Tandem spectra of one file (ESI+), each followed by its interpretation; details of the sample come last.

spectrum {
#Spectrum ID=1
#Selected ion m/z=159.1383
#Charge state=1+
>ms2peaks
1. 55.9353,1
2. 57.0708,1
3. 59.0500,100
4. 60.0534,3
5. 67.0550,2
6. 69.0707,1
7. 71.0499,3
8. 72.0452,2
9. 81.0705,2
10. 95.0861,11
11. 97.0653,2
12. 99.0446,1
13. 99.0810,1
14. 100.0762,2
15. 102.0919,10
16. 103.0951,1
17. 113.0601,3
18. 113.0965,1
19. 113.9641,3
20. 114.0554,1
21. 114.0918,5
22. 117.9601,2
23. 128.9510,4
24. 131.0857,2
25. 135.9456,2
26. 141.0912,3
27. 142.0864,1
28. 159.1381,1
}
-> Small ions: 114.0918 C6H12NO+, 102.0919 C5H12NO+. Observed at 30.8 min.

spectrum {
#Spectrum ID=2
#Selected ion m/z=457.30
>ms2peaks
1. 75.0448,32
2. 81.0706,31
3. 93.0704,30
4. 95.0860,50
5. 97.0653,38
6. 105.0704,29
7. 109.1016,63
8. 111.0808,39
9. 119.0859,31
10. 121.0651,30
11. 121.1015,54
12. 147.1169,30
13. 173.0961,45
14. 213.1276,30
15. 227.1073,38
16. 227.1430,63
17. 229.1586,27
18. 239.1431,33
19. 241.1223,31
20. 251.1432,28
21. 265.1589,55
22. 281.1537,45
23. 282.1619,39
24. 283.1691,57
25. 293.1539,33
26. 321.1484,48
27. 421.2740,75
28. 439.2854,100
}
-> Small ions: 173.0961 C12H13O+, 147.1169 C11H15+, 121.1015 C9H13+, 121.0651 C8H9O+, 119.0859 C9H11+, 111.0808 C7H11O+, 109.1016 C8H13+, 105.0704 C8H9+, 97.0653 C6H9O+, 95.0860 C7H11+, 93.0704 C7H9+. Observed at 31.3 min.

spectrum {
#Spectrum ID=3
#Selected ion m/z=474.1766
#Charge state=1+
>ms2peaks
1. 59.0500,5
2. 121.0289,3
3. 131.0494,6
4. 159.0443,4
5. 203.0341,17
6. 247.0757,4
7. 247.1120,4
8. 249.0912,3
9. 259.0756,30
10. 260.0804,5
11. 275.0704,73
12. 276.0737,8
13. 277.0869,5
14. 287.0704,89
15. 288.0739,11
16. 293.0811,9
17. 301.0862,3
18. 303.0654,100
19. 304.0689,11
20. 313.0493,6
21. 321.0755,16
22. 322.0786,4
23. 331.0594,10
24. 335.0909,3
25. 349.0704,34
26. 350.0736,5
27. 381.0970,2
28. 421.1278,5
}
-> Not annotated. Observed at 31.6 min.

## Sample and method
Organism or sample type: Aspergillus terreus
Acquired on: Q Exactive
Project: FAC-MS A terreus
